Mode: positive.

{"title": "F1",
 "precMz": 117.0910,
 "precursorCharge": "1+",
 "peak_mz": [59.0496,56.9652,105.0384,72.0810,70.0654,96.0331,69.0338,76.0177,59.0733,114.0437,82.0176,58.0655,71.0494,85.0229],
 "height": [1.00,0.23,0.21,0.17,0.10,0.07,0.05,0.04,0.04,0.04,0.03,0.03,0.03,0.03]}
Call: The ion at 59.0496 would be the monomer if this is a proton-bound dimer. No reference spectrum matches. No formula scored well. By mass alone: 72.0810 C4H10N+, 70.0654 C4H8N+, 59.0496 C3H7O+. RT 0.6 min.

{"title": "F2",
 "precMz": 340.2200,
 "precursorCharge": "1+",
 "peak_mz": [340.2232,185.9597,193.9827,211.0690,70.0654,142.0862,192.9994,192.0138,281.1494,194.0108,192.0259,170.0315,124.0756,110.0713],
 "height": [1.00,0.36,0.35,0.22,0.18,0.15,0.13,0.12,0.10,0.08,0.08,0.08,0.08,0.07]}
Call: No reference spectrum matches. No formula scored well. By mass alone: 70.0654 C4H8N+. Commonly read as 70.0654 (proline immonium), though other structures fit. RT 0.3 min.

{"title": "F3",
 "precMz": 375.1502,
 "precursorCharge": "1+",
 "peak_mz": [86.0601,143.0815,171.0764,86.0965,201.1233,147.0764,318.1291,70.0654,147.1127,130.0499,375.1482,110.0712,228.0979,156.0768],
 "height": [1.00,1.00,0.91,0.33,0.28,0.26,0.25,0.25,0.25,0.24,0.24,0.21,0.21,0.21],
 "ann": ["C4H8NO+","C6H11N2O2+","C7H11N2O3+","C5H12N+","C9H17N2O3+ (loss of C5H6N2O5)","C5H11N2O3+","C12H20N3O7+ (loss of C2H3NO)","C4H8N+","C6H15N2O2+","C5H8NO3+","precursor","C5H8N3+","C9H14N3O4+ (loss of C5H9NO4)","C6H10N3O2+"]}
Call: C14H23N4O8+; most likely C14H22N4O8 as [M+H]+. No structure assigned. RT 0.3 min.

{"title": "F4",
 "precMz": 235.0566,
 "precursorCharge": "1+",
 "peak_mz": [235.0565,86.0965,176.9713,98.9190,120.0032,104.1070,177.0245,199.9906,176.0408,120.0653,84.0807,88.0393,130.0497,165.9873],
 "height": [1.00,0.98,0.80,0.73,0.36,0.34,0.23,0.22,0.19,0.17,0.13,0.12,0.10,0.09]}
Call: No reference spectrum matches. No formula scored well. By mass alone: 130.0497 C5H8NO3+, 120.0653 C4H10NO3+, 88.0393 C3H6NO2+. RT 0.2 min.

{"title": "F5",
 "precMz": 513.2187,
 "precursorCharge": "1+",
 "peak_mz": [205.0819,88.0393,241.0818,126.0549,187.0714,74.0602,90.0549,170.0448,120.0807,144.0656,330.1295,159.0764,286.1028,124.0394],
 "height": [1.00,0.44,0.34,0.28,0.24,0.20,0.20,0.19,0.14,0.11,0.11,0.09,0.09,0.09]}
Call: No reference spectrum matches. No formula scored well. By mass alone: 159.0764 C6H11N2O3+, 144.0656 C6H10NO3+, 124.0394 C6H6NO2+, 120.0807 C8H10N+, 90.0549 C3H8NO2+, 88.0393 C3H6NO2+, 74.0602 C3H8NO+. RT 0.4 min.

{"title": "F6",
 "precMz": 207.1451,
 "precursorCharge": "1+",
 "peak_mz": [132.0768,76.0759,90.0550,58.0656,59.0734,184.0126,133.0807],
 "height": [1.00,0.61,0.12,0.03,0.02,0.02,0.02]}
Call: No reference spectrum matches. Tentative formulas, best first: C7H19N4O3+, score 0.76. Top candidate: [M+H]+ of C7H18N4O3. Under C7H19N4O3+: assigned ions: 132.0768 C4H10N3O2+, 90.0550 C3H8NO2+, 76.0759 C3H10NO+. RT 0.3 min.

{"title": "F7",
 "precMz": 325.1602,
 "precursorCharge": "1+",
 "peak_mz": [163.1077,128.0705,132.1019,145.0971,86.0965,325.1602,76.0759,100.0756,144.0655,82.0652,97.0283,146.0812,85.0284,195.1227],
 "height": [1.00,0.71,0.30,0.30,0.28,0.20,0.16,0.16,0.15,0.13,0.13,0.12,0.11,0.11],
 "ann": ["C6H15N2O3+ (loss of C6H10O5)","C6H10NO2+ (loss of C6H15NO6)","C6H14NO2+ (loss of C6H11NO6)","C6H13N2O2+ (loss of C6H12O6)","C5H12N+","precursor","C3H10NO+","C5H10NO+","C6H10NO3+ (loss of C6H15NO5)","C5H8N+","C5H5O2+","C6H12NO3+ (loss of C6H13NO5)","C4H5O2+","C8H19O5+ (loss of C4H6N2O3)"]}
Call: [M+H]+ of C12H24N2O8; a weak lead is 5-(beta-galactosyloxy)-lysine, NCC(CCC(N)C(=O)O)OC1OC(CO)C(O)C(O)C1O or something close to it. RT 0.3 min.
Ranked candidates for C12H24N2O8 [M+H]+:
  5-(beta-galactosyloxy)-lysine, NCC(CCC(N)C(=O)O)OC1OC(CO)C(O)C(O)C1O 69%
  Galactosylhydroxylysine, NCCCCC(C(=O)O)N(O)C1OC(CO)C(O)C(O)C1O 4%
  none of these 27%

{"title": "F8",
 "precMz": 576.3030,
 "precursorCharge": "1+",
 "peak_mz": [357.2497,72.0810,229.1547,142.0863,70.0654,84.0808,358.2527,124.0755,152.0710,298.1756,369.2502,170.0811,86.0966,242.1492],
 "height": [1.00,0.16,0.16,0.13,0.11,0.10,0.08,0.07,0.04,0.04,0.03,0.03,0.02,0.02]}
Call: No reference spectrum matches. No formula scored well. By mass alone: 84.0808 C5H10N+, 72.0810 C4H10N+, 70.0654 C4H8N+. RT 0.7 min.

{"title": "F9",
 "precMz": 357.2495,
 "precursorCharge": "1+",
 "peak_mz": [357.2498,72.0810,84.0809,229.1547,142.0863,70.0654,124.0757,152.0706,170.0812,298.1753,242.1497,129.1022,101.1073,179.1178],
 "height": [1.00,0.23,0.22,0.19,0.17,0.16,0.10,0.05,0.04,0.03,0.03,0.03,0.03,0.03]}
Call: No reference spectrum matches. Tentative formulas, best first: C17H33N4O4+, score 0.33. Precursor loses C3H9N to 298.1753. By mass alone: 101.1073 C5H13N2+, 84.0809 C5H10N+, 72.0810 C4H10N+, 70.0654 C4H8N+. Commonly read as 84.0809 (lysine or pipecolate immonium), 70.0654 (proline immonium), though other structures fit. RT 0.3 min.

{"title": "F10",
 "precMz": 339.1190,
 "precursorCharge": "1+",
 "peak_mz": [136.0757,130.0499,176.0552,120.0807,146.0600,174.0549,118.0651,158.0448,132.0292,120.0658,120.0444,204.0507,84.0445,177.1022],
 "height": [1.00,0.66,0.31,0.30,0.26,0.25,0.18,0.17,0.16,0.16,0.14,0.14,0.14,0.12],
 "ann": ["C8H10NO+","C5H8NO3+","C6H10NO5+ (loss of C9H9NO2)","C8H10N+","C9H8NO+ (loss of C6H11NO6)","C10H8NO2+ (loss of C5H11NO5)","C8H8N+","C6H8NO4+ (loss of C9H11NO3)","C4H6NO4+","C4H10NO3+","C7H6NO+","C7H10NO6+ (loss of C8H9NO)","C4H6NO+","C10H13N2O+ (loss of C5H6O6)"]}
Call: C15H19N2O7+; most likely C15H18N2O7 as [M+H]+. No structure assigned. Class: Carboxylic acids and derivatives. RT 0.7 min.

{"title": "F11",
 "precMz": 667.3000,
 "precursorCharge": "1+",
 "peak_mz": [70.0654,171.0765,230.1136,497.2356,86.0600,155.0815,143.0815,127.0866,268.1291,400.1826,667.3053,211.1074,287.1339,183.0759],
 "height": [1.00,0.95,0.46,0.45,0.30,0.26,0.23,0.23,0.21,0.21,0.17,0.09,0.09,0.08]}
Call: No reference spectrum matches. No formula scored well. By mass alone: 171.0765 C7H11N2O3+, 143.0815 C6H11N2O2+, 86.0600 C4H8NO+, 70.0654 C4H8N+. Commonly read as 70.0654 (proline immonium), though other structures fit. RT 0.5 min.

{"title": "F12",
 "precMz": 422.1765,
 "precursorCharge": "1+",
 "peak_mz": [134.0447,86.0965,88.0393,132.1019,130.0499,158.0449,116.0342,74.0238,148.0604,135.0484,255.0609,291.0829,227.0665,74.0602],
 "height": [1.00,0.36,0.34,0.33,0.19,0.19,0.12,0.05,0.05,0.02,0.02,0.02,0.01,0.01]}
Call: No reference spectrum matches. No formula scored well. By mass alone: 130.0499 C5H8NO3+, 116.0342 C4H6NO3+, 88.0393 C3H6NO2+, 86.0965 C5H12N+. Commonly read as 86.0965 (leucine or isoleucine immonium), though other structures fit. RT 0.4 min.

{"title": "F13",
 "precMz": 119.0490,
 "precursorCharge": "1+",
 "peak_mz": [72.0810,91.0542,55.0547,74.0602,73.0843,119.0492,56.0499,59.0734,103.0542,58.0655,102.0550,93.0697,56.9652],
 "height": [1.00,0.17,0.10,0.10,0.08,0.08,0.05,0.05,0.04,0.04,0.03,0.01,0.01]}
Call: Ion formula probably C8H7O+. Some main peaks are unassigned, so the spectrum may be mixed. RT 0.4 min.

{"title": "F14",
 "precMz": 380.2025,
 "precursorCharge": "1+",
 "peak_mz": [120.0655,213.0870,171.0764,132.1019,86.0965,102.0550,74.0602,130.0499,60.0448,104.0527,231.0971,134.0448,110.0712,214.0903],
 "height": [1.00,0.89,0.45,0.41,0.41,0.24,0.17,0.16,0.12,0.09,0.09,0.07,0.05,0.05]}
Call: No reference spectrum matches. Tentative formulas, best first: C15H30N3O8+, score 0.13. By mass alone: 171.0764 C7H11N2O3+, 130.0499 C5H8NO3+, 120.0655 C4H10NO3+, 110.0712 C5H8N3+, 102.0550 C4H8NO2+, 86.0965 C5H12N+, 74.0602 C3H8NO+, 60.0448 C2H6NO+. Commonly read as 86.0965 (leucine or isoleucine immonium), though other structures fit. RT 0.4 min.

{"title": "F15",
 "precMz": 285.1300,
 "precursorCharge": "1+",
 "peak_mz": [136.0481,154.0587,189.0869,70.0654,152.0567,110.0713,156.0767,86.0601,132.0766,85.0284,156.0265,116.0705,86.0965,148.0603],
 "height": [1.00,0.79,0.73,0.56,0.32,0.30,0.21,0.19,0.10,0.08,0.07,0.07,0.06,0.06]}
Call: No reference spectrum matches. No formula scored well. By mass alone: 116.0705 C5H10NO2+, 86.0601 C4H8NO+, 85.0284 C4H5O2+, 70.0654 C4H8N+. Commonly read as 70.0654 (proline immonium), though other structures fit. RT 0.3 min.

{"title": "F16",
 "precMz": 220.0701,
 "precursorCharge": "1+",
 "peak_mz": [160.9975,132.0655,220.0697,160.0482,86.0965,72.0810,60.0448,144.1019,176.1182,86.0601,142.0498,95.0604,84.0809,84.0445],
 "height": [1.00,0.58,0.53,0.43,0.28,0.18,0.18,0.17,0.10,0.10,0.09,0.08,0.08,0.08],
 "ann": ["C3H7NaO4P+ (loss of C3H9N)","","precursor","","C5H12N+ (loss of CH4NaO4P)","C4H10N+ (loss of C2H6NaO4P)","C2H6NO+ (loss of C4H10NaO3P)","","","C4H8NO+ (loss of C2H8NaO3P)","","","C5H10N+ (loss of CH6NaO4P)","C4H6NO+ (loss of C2H10NaO3P)"]}
Call: Ion formula probably C6H16NNaO4P+. This scan alone may not settle the call. RT 0.3 min.
Ranked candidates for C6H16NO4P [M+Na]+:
  2-[hydroxy(methoxy)phosphoryl]oxyethyl-trimethylazanium, COP(=O)([O-])OCC[N+](C)(C)C 30%
  [(2S)-2-hydroxy-3-phosphonopropyl]-trimethylazanium, C[N+](C)(C)CC(O)CP(=O)([O-])O 3%
  none of these 67%

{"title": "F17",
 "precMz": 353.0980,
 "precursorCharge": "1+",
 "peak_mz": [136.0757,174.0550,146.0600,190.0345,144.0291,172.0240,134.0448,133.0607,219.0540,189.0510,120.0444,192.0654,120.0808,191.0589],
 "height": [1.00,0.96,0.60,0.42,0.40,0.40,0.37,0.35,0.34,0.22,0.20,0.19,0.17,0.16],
 "ann": ["C8H10NO+","C10H8NO2+ (loss of C5H9NO6)","C9H8NO+","C6H8NO6+ (loss of C9H9NO2)","C5H6NO4+","C6H6NO5+ (loss of C9H11NO3)","C4H8NO4+","C4H9N2O3+","","C6H9N2O5+ (loss of C9H8O3)","C7H6NO+","C10H10NO3+ (loss of C5H7NO5)","C8H10N+",""]}
Call: C15H17N2O8+; most likely C15H16N2O8 as [M+H]+. No structure assigned. RT 0.5 min.
Ranked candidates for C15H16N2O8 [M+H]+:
  O=C(O)CCC(=O)Nc1cccc(C(=O)NC(CC(=O)O)C(=O)O)c1 (in silico) 10%
  O=C(O)CC(NC(=O)C(=O)NC(Cc1ccccc1)C(=O)O)C(=O)O (in silico) 3%
  none of these 87%

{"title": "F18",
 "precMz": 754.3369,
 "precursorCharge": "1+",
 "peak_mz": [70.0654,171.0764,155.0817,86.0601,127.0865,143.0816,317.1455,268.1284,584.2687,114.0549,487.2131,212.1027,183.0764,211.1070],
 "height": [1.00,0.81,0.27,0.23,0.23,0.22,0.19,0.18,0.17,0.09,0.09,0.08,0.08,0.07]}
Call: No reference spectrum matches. No formula scored well. By mass alone: 171.0764 C7H11N2O3+, 143.0816 C6H11N2O2+, 114.0549 C5H8NO2+, 86.0601 C4H8NO+, 70.0654 C4H8N+. Commonly read as 70.0654 (proline immonium), though other structures fit. RT 0.5 min.

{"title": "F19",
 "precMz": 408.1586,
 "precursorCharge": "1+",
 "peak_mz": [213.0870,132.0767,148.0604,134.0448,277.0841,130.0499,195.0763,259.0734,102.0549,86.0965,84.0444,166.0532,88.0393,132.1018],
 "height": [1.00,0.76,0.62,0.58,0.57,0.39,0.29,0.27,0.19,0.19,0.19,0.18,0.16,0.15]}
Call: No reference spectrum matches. Tentative formulas, best first: C19H26N3O5S+, score 0.43. By mass alone: 130.0499 C5H8NO3+, 102.0549 C4H8NO2+, 88.0393 C3H6NO2+, 86.0965 C5H12N+, 84.0444 C4H6NO+. Commonly read as 86.0965 (leucine or isoleucine immonium), 84.0444 (glutamate or glutamine fragment), though other structures fit. RT 0.4 min.

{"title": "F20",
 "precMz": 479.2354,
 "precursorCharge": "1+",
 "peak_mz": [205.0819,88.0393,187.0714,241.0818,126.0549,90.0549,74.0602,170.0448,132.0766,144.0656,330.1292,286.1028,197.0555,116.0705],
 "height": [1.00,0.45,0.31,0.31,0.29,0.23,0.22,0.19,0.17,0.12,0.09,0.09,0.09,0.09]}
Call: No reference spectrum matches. No formula scored well. By mass alone: 144.0656 C6H10NO3+, 116.0705 C5H10NO2+, 90.0549 C3H8NO2+, 88.0393 C3H6NO2+, 74.0602 C3H8NO+. RT 0.4 min.

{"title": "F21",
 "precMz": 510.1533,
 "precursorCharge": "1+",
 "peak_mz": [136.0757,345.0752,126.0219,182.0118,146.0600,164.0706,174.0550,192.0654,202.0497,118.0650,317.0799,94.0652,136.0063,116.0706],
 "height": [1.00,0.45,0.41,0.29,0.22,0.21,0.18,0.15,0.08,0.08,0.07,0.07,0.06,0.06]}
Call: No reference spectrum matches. No formula scored well. By mass alone: 118.0650 C8H8N+, 116.0706 C5H10NO2+, 94.0652 C6H8N+. RT 0.5 min.

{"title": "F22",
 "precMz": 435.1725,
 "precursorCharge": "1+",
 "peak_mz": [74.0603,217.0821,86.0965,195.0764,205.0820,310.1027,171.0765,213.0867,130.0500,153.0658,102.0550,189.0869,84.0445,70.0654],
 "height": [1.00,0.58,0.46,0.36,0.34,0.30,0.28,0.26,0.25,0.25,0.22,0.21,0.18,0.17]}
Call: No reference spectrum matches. Tentative formulas, best first: C16H27N4O10+, score 0.15. By mass alone: 171.0765 C7H11N2O3+, 130.0500 C5H8NO3+, 102.0550 C4H8NO2+, 86.0965 C5H12N+, 84.0445 C4H6NO+, 74.0603 C3H8NO+, 70.0654 C4H8N+. Commonly read as 86.0965 (leucine or isoleucine immonium), 84.0445 (glutamate or glutamine fragment), 70.0654 (proline immonium), though other structures fit. RT 0.4 min.

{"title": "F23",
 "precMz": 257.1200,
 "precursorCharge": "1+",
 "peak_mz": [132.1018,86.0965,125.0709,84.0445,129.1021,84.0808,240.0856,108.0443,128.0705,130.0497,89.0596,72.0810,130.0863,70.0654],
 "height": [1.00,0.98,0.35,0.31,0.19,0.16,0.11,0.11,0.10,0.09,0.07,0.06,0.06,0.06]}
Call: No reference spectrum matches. No formula scored well. By mass alone: 130.0497 C5H8NO3+, 89.0596 C4H9O2+. RT 0.3 min.

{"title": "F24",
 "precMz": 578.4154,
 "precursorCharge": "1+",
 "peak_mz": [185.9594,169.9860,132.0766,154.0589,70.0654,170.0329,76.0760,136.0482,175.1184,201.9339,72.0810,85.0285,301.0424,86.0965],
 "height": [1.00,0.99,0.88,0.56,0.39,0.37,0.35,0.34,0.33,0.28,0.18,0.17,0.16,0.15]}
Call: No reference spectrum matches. No formula scored well. By mass alone: 86.0965 C5H12N+, 85.0285 C4H5O2+, 76.0760 C3H10NO+, 72.0810 C4H10N+, 70.0654 C4H8N+. Commonly read as 70.0654 (proline immonium), though other structures fit. RT 0.3 min.

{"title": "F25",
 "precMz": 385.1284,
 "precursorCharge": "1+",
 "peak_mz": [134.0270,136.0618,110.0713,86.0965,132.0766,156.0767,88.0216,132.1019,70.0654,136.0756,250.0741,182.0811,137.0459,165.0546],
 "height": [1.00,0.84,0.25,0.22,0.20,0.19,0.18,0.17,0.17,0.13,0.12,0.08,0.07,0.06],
 "ann": ["C4H8NO2S+","C5H6N5+ protonated adenine","C5H8N3+","C5H12N+","C4H10N3O2+","C6H10N3O2+","C3H6NS+","C6H14NO2+","C4H8N+","C8H10NO+","C9H16NO5S+ (loss of C5H5N5)","C9H12NO3+","C5H5N4O+",""]}
Call: [M+H]+ of C14H20N6O5S, probably S-adenosylhomocysteine, Nc1ncnc2c1ncn2C1OC(CSCCC(N)C(=O)O)C(O)C1O. Class: 5'-deoxyribonucleosides. RT 0.4 min.
Ranked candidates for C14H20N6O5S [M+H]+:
  S-adenosylhomocysteine, Nc1ncnc2c1ncn2C1OC(CSCCC(N)C(=O)O)C(O)C1O 78%
  Nc1ccnc2c1nnn2C1OC(CSCCC(N)C(=O)O)C(O)C1O 6%
  none of these 16%

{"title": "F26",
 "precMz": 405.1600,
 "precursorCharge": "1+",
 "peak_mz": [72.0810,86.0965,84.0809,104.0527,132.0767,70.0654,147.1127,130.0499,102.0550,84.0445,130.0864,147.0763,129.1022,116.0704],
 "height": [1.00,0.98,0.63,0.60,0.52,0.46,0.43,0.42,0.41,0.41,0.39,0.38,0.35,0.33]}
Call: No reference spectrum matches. Tentative formulas, best first: C15H25N4O9+, score 0.19. By mass alone: 147.1127 C6H15N2O2+, 147.0763 C5H11N2O3+, 130.0864 C6H12NO2+, 130.0499 C5H8NO3+, 116.0704 C5H10NO2+, 102.0550 C4H8NO2+, 86.0965 C5H12N+, 84.0809 C5H10N+, 84.0445 C4H6NO+, 72.0810 C4H10N+, 70.0654 C4H8N+. Commonly read as 86.0965 (leucine or isoleucine immonium), 84.0809 (lysine or pipecolate immonium), 84.0445 (glutamate or glutamine fragment), though other structures fit. RT 0.4 min.

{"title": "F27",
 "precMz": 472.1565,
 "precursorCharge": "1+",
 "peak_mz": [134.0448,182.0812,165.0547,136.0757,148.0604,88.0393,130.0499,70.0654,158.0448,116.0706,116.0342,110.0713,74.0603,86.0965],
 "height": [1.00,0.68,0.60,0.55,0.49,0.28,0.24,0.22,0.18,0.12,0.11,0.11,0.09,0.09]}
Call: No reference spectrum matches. Tentative formulas, best first: C22H27NNaO9+, score 0.15; C19H26N3O11+, score 0.11. By mass alone: 130.0499 C5H8NO3+, 116.0706 C5H10NO2+, 116.0342 C4H6NO3+, 88.0393 C3H6NO2+, 86.0965 C5H12N+, 74.0603 C3H8NO+, 70.0654 C4H8N+. Commonly read as 70.0654 (proline immonium), though other structures fit. RT 0.4 min.

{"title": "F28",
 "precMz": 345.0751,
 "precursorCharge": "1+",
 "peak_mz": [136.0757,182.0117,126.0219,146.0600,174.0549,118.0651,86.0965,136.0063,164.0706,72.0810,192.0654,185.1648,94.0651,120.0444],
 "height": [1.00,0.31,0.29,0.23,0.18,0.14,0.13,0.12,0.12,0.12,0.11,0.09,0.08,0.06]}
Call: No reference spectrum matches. Tentative formulas, best first: C13H17N2O7S+, score 0.23. By mass alone: 118.0651 C8H8N+, 94.0651 C6H8N+, 86.0965 C5H12N+, 72.0810 C4H10N+. RT 0.5 min.

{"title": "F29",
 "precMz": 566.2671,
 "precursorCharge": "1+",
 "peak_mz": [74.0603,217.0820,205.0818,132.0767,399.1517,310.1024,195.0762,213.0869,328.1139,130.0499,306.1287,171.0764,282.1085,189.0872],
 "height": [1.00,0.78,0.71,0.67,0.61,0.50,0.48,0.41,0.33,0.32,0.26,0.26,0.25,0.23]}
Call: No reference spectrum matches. No formula scored well. By mass alone: 171.0764 C7H11N2O3+, 130.0499 C5H8NO3+, 74.0603 C3H8NO+. RT 0.4 min.

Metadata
Source given for the study: environmental samples
Mass spectrometer: Q Exactive
Preparation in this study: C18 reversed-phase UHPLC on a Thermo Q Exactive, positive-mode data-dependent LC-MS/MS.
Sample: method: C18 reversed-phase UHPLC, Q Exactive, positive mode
Project: EMP 500 Metabolomics
Tags: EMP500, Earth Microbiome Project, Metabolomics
